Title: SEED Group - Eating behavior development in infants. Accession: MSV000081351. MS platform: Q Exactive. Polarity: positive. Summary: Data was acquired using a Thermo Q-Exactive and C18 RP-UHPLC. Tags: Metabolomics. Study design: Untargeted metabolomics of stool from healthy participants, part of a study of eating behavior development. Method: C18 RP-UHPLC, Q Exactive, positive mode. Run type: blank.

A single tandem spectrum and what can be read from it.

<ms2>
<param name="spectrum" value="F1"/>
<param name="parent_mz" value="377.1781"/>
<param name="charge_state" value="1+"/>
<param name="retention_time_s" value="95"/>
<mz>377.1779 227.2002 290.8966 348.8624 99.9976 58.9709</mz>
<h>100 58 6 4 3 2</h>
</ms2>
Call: Best ion formula, uncertain: C15H30NaO9+. This ion alone may not settle the call.
